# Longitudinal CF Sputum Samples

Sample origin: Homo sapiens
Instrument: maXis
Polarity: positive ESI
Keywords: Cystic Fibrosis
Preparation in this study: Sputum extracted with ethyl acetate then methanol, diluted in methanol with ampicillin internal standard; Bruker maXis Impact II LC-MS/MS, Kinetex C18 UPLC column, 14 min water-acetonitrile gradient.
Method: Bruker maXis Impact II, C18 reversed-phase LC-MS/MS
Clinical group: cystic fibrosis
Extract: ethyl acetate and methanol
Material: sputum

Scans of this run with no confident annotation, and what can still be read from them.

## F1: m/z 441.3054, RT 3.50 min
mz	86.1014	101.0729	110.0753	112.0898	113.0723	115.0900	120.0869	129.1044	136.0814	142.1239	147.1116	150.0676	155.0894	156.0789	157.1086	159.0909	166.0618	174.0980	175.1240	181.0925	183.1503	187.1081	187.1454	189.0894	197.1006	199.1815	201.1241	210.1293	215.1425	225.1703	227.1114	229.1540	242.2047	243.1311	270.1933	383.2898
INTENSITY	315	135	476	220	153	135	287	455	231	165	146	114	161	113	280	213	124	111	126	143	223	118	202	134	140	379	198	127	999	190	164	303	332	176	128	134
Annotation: Tentative composition C22H41N4O5+. A better scan would help confirm this.

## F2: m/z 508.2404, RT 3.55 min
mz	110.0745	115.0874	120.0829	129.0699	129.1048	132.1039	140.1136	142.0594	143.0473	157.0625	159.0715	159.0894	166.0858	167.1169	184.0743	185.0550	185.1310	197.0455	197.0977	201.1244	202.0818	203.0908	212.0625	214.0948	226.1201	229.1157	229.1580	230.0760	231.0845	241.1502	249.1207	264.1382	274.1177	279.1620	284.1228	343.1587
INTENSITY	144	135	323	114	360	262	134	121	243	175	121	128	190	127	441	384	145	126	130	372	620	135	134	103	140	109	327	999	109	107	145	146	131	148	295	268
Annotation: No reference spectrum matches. Formula: undetermined. Low-mass fragments fit 129.0699 C10H9+, 115.0874 C5H11N2O+.

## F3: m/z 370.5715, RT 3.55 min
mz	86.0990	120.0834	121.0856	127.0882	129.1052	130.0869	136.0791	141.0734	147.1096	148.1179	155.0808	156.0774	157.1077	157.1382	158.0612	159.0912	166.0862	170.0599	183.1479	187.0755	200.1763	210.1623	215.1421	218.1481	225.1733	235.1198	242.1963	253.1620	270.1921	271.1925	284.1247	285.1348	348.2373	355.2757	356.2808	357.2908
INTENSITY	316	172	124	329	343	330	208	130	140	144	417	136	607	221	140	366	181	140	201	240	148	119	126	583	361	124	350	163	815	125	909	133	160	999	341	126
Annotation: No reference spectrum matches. Formula: undetermined. Low-mass fragments fit 159.0912 C10H11N2+, 130.0869 C6H12NO2+, 121.0856 C5H13O3+. Commonly read as 159.0912 (tryptophan immonium), though other structures fit.

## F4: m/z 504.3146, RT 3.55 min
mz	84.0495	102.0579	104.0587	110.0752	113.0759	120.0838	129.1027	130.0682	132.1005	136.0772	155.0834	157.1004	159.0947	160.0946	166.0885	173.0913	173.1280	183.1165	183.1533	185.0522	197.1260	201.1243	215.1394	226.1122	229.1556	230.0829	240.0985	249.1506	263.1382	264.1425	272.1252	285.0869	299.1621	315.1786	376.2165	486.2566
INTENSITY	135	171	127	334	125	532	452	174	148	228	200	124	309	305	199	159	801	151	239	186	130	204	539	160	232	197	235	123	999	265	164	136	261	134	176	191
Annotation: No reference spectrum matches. Formula: undetermined. Low-mass fragments fit 157.1004 C12H13+, 129.1027 C6H13N2O+.

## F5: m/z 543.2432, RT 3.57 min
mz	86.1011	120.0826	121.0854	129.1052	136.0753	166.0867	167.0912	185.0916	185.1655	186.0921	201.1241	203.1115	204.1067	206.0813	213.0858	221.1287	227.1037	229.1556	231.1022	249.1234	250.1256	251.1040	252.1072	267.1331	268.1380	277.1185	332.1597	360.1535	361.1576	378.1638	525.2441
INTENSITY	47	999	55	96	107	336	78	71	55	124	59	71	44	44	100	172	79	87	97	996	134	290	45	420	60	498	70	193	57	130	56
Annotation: Ion C27H35N4O8+, likely [M+H]+ of C27H34N4O8; structure open.
Annotated peaks: 136.0753 C8H10NO+; 166.0867 C9H12NO2+; 185.0916 C8H13N2O3+; 185.1655 C10H21N2O+; 186.0921 C12H12NO+; 201.1241 C9H17N2O3+; 206.0813 C11H12NO3+; 213.0858 C9H13N2O4+; 221.1287 C12H17N2O2+; 227.1037 C10H15N2O4+; 229.1556 C11H21N2O3+; 231.1022 C14H15O3+; 249.1234 C13H17N2O3+; 251.1040 C15H13N3O+•; 267.1331 C13H19N2O4+; 277.1185 C14H17N2O4+; 332.1597 C17H22N3O4+; 360.1535 C18H22N3O5+; 378.1638 C18H24N3O6+
Structure candidates for C27H34N4O8 [M+H]+, most likely first: 0.13 CC(O)C(NC(=O)C(CCC(=O)O)NC(=O)C(N)Cc1ccccc1)C(=O)NC(Cc1ccccc1)C(=O)O (in silico); 0.87 none of these

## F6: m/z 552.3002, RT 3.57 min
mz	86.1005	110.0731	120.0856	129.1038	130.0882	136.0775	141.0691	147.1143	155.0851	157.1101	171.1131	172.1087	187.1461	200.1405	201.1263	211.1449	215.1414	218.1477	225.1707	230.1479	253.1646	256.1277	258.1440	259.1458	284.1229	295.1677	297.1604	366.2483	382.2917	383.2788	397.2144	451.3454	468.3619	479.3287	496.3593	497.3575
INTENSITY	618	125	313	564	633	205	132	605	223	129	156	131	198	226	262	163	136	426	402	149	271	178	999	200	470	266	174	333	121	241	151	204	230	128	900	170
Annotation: Tentative composition C26H42N5O8+.
Annotated peaks: 141.0691 C11H9+; 155.0851 C12H11+; 171.1131 C8H15N2O2+; 201.1263 C14H17O+; 211.1449 C11H19N2O2+; 215.1414 C15H19O+; 218.1477 C9H20N3O3+; 225.1707 C11H21N4O+; 230.1479 C10H20N3O3+; 256.1277 C11H18N3O4+; 258.1440 C11H20N3O4+; 284.1229 C12H18N3O5+; 295.1677 C20H23O2+; 297.1604 C18H21N2O2+

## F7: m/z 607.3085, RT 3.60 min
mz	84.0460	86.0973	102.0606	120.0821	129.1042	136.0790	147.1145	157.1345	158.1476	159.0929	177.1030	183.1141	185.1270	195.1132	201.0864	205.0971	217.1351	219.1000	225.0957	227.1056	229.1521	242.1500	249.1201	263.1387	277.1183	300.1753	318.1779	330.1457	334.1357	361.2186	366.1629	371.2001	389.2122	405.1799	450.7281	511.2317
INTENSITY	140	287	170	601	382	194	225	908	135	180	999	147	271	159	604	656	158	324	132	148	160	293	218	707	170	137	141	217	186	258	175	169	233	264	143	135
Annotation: Ion C28H43N6O9+, likely [M+H]+ of C28H42N6O9; structure open.
Annotated peaks: 86.0973 C5H12N+; 177.1030 C10H13N2O+; 185.1270 C9H17N2O2+; 195.1132 C10H15N2O2+; 205.0971 C11H13N2O2+; 225.0957 C8H17O7+; 227.1056 C15H15O2+; 242.1500 C11H20N3O3+; 263.1387 C14H19N2O3+; 334.1357 C11H20N5O7+; 405.1799 C21H27NO7+•; 511.2317 C25H31N6O6+ loss of C3H12O3

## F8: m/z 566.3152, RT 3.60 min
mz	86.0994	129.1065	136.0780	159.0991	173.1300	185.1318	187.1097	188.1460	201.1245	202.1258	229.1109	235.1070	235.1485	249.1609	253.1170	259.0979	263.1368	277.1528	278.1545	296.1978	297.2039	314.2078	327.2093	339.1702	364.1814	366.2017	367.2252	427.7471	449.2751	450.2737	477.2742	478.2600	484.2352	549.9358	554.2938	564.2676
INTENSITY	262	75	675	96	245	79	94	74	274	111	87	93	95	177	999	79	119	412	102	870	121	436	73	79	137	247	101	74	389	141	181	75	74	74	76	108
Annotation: Tentative composition C27H44N5O8+.
Annotated peaks: 185.1318 C14H17+; 201.1245 C12H15N3+•; 235.1070 C12H15N2O3+; 235.1485 C18H19+; 249.1609 C14H21N2O2+; 253.1170 C12H17N2O4+; 259.0979 C16H11N4+; 277.1528 C15H21N2O3+; 314.2078 C15H28N3O4+; 364.1814 C13H26N5O7+; 366.2017 C18H28N3O5+; 367.2252 C24H31O3+; 449.2751 C23H37N4O5+; 450.2737 C24H38N2O6+•; 484.2352 C21H34N5O8+ loss of C6H10
Structure candidates for C27H43N5O8 [M+H]+, most likely first: 0.17 CC(C)CC(N)C(=O)NC(CO)C(=O)NC(CC(C)C)C(=O)NC(Cc1ccc(O)cc1)C(=O)NC(C)C(=O)O; 0.05 CCC(C)C(NC(=O)C(NC(=O)C(N)C(C)O)C(C)C)C(=O)NC(Cc1ccc(O)cc1)C(=O)NC(C)C(=O)O (in silico); 0.78 none of these

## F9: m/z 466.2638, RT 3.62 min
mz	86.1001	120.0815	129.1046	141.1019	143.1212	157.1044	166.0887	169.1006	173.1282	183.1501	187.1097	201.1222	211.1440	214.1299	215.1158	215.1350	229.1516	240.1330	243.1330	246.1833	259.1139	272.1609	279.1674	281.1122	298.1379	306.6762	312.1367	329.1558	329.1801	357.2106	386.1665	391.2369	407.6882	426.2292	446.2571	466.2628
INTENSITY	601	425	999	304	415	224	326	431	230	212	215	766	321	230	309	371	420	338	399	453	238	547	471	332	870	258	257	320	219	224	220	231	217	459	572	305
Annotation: Tentative composition C22H36N5O6+. A better scan would help confirm this.
Annotated peaks: 120.0815 C8H10N+; 141.1019 C7H13N2O+; 169.1006 C13H13+; 173.1282 C8H17N2O2+; 183.1501 C10H19N2O+; 187.1097 C11H13N3+•; 201.1222 C9H17N2O3+; 211.1440 C11H19N2O2+; 214.1299 C8H16N5O2+; 240.1330 C11H18N3O3+; 243.1330 C11H19N2O4+; 259.1139 C10H17N3O5+•; 272.1609 C12H22N3O4+; 281.1122 C13H17N2O5+; 298.1379 C13H20N3O5+; 312.1367 C19H20O4+•; 329.1558 C14H23N3O6+•; 329.1801 C14H25N4O5+; 357.2106 C16H29N4O5+; 466.2628 precursor

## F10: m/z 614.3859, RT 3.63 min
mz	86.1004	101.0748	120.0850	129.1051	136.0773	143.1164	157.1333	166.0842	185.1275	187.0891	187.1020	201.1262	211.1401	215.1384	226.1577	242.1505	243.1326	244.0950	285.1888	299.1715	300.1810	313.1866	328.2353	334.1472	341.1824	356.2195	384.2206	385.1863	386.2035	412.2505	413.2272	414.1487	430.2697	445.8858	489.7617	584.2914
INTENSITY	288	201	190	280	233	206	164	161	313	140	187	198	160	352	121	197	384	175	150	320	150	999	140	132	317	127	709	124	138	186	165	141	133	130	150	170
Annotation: Ion C28H52N7O8+, likely [M+H]+ of C28H51N7O8; structure open. Class: Carboxylic acids and derivatives. A better scan would help confirm this.
Annotated peaks: 157.1333 C8H17N2O+; 185.1275 C9H17N2O2+; 201.1262 C14H17O+; 211.1401 C6H19N4O4+; 215.1384 C10H19N2O3+; 226.1577 C16H20N+; 243.1326 C11H19N2O4+; 285.1888 C8H25N6O5+; 356.2195 C17H30N3O5+; 385.1863 C19H29O8+; 386.2035 C16H28N5O6+; 412.2505 C14H34N7O7+; 413.2272 C20H33N2O7+; 414.1487 C15H22N6O8+•

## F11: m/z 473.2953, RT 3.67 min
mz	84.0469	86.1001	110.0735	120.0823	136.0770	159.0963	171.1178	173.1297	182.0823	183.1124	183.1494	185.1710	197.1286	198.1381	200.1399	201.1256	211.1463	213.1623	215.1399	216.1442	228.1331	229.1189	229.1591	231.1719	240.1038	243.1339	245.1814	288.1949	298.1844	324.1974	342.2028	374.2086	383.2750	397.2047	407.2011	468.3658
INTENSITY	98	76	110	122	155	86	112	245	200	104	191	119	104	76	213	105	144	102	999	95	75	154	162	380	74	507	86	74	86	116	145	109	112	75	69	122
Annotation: Tentative composition C22H41N4O7+.
Annotated peaks: 182.0823 C12H10N2+•; 183.1124 C9H15N2O2+; 183.1494 C10H19N2O+; 197.1286 C10H17N2O2+; 211.1463 C16H19+; 213.1623 C16H21+; 215.1399 C10H19N2O3+; 228.1331 C10H18N3O3+; 229.1189 C10H17N2O4+; 229.1591 C16H21O+; 231.1719 C14H21N3+•; 243.1339 C11H19N2O4+; 298.1844 C12H28NO7+; 324.1974 C21H26NO2+; 374.2086 C20H28N3O4+ loss of C2H13NO3

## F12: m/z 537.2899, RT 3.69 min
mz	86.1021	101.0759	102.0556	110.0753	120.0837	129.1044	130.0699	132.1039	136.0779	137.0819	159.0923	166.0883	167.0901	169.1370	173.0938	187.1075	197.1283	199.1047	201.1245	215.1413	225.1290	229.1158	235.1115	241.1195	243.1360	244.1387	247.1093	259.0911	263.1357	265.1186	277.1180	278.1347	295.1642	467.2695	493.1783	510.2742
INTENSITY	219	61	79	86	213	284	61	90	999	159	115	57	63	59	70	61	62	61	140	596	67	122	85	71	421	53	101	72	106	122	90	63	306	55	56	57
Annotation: Ion C26H41N4O8+, likely [M+H]+ of C26H40N4O8; structure open.

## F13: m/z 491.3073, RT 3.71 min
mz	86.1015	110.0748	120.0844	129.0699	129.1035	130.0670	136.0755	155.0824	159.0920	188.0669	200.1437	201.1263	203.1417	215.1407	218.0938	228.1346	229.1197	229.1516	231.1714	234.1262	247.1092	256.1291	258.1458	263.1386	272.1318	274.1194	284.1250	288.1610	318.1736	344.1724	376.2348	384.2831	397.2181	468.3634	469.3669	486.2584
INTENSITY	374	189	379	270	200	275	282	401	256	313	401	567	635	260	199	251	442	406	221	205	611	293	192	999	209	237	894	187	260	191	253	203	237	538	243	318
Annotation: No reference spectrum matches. Formula: undetermined. Low-mass fragments fit 129.0699 C10H9+.

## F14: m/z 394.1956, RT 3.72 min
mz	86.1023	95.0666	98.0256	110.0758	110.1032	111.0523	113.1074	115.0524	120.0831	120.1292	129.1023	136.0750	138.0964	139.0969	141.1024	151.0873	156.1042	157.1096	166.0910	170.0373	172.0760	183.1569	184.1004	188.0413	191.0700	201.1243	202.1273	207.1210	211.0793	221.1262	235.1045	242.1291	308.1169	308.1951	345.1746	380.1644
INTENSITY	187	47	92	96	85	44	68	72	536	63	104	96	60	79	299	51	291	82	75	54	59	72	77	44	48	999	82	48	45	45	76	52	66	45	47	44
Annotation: Ion C19H28N3O6+, likely [M+H]+ of C19H27N3O6; structure open.
Annotated peaks: 113.1074 C6H13N2+; 129.1023 C6H13N2O+; 136.0750 C8H10NO+; 141.1024 C7H13N2O+; 151.0873 C8H11N2O+; 172.0760 C11H10NO+; 191.0700 C11H11O3+; 201.1243 C9H17N2O3+; 221.1262 C12H17N2O2+; 242.1291 C14H16N3O+; 308.1951 C16H26N3O3+ loss of C3H2O3
Structure candidates for C19H27N3O6 [M+H]+, most likely first: 0.14 Asp-Leu-Phe, CC(C)CC(NC(=O)C(N)CC(=O)O)C(=O)NC(Cc1ccccc1)C(=O)O; 0.05 Asp-Ile-Phe, CCC(C)C(NC(=O)C(N)CC(=O)O)C(=O)NC(Cc1ccccc1)C(=O)O; 0.81 none of these

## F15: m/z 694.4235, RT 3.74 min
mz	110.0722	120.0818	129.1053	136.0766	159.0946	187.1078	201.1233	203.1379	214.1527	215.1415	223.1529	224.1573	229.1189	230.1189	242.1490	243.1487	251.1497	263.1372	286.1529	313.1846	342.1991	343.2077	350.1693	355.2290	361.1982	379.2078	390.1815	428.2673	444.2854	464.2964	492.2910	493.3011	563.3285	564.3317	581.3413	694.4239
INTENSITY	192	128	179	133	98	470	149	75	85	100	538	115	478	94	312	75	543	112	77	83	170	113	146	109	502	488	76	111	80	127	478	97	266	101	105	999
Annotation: Ion C32H56N9O8+, likely [M+H]+ of C32H55N9O8; structure open.
Annotated peaks: 136.0766 C8H10NO+; 187.1078 C8H15N2O3+; 201.1233 C9H17N2O3+; 203.1379 C9H19N2O3+; 215.1415 C15H19O+; 223.1529 C10H23O5+; 242.1490 C11H20N3O3+; 243.1487 C15H19N2O+; 390.1815 C12H24N9O6+; 694.4239 precursor

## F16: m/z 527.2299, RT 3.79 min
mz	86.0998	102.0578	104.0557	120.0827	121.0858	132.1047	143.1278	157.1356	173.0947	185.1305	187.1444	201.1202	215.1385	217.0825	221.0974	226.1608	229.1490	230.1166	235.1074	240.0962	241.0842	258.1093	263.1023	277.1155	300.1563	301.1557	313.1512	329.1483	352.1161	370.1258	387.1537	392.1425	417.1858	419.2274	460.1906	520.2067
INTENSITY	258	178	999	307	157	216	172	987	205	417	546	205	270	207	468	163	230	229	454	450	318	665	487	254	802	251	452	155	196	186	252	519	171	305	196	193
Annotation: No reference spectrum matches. Formula: undetermined. Low-mass fragments fit 143.1278 C6H15N4+, 121.0858 C5H13O3+.
